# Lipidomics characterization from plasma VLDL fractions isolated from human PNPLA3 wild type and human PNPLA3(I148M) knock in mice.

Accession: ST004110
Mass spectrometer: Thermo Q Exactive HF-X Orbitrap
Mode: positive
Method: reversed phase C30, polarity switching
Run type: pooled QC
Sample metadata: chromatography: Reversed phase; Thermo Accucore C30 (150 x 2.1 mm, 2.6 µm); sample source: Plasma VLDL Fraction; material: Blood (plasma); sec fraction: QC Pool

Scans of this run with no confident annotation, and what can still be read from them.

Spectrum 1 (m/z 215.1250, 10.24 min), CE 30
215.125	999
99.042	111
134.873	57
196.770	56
Ion formula probably C9H20NaO4+.

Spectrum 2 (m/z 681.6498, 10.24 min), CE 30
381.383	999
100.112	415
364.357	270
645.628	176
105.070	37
The ion is C42H85N2O4+.

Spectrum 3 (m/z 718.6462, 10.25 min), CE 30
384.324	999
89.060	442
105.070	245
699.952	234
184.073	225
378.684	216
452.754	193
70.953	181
Low-mass fragments fit 105.070 C8H9+, 89.060 C4H9O2+. Tentative formulas, best first: C42H89NO5P+ (score 0.16, explains 59%).

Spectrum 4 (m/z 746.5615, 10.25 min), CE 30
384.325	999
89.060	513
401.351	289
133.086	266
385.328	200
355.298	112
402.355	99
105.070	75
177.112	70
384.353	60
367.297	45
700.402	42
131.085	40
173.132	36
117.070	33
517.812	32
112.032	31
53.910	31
Ion formula probably C37H80NO13+. The call may need more than this one scan. The spectrum may be mixed.

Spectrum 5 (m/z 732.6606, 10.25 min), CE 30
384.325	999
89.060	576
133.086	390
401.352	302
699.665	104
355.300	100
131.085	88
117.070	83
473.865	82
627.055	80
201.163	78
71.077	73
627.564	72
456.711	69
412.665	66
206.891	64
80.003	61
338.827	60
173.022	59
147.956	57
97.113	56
Low-mass fragments fit 133.086 C6H13O3+, 131.085 C10H11+, 117.070 C9H9+, 89.060 C4H9O2+.

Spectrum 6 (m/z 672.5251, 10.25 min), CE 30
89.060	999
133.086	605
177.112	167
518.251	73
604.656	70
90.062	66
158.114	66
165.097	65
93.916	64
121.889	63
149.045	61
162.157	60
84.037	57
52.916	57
Low-mass fragments fit 133.086 C6H13O3+, 89.060 C4H9O2+.

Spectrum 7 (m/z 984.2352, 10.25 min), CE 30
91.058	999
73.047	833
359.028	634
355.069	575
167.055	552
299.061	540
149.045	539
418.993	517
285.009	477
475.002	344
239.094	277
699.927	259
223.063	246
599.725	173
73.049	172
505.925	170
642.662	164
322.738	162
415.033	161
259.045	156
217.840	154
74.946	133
Likely siloxane background ion.

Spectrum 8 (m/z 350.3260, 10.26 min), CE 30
151.097	999	C6H15O4+ (C13H29N lost)
89.060	759
57.071	389	C4H9+
305.172	385
61.991	384
113.928	347
185.211	327
346.429	321
74.061	308
[M+NH4]+ of C19H40O4; a weak lead is 2-[2-(2-tridecoxyethoxy)ethoxy]ethanol, CCCCCCCCCCCCCOCCOCCOCCO or something close to it.
Candidates for C19H40O4 [M+NH4]+, with the chance of each: 2-[2-(2-tridecoxyethoxy)ethoxy]ethanol, CCCCCCCCCCCCCOCCOCCOCCO (60%) | not listed (40%)

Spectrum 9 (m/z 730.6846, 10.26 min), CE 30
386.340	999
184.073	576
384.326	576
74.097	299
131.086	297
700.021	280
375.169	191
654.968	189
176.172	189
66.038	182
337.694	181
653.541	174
Low-mass fragments fit 131.086 C10H11+, 74.097 C4H12N+.

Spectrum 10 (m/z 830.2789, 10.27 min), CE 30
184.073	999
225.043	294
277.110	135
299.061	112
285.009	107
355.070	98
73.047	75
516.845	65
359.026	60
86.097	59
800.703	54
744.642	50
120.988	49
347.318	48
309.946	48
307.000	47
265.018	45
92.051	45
Likely siloxane background ion. A better scan would help confirm this.

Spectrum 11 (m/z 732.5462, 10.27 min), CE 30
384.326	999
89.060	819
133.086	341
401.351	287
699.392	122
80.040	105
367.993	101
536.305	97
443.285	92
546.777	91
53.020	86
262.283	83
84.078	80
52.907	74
Low-mass fragments fit 133.086 C6H13O3+, 89.060 C4H9O2+. The spectrum may be mixed.

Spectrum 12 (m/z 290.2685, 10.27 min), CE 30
290.268	999	precursor
242.247	215	C15H32NO+ (CH4O2 lost)
122.081	95	C4H12NO3+ (C12H24 lost)
118.086	79	C5H12NO2+ (C11H24O lost)
161.946	70
210.823	58
125.838	53
84.040	51
53.013	51
Ion formula probably C16H36NO3+.

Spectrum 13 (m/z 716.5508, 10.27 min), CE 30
89.060	999	C4H9O2+
133.086	708	C6H13O3+
59.061	245
386.340	181
384.324	171
87.044	143	C4H7O2+
599.854	109
358.311	106	C24H40NO+
177.112	104	C8H17O4+
105.070	103	C8H9+
427.913	100
129.856	92
283.992	91
549.284	91
433.425	85
64.079	76
79.028	72
Ion C36H78NO12+, likely [M+NH4]+ of C36H74O12; structure open.
Candidates for C36H74O12 [M+NH4]+, with the chance of each: CCCCCCCCCCCCCCOCCOCCOCCOCCOCCOCCOCCOCCOCCOCCOCCO (12%) | CCCCCCCCCCCCOCCCCOCCOCCOCCOCCOCCOCCOCCOCCOCCOCCO (4%) | not listed (84%)

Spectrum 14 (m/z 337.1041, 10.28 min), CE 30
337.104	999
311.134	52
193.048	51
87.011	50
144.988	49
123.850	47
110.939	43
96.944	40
Ion formula probably C18H18NaO5+. This ion alone may not settle the call.

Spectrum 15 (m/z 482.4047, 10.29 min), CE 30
89.060	999
133.086	618
211.057	278
211.044	218
177.112	128
283.175	117	C12H27O7+ (C13H29N lost)
211.035	74
87.044	50	C4H7O2+
239.148	50
195.122	47	C8H19O5+
Ion C25H56NO7+, likely [M+NH4]+ of C25H52O7; structure open. Class: Organooxygen compounds.
Candidates for C25H52O7 [M+NH4]+, with the chance of each: CCCCCCCCCCCCCOCCOCCOCCOCCOCCOCCO (27%) | CCCCCCCCCCCC(C)OCCOCCOCCOCCOCCOCCO (in silico) (8%) | not listed (65%)
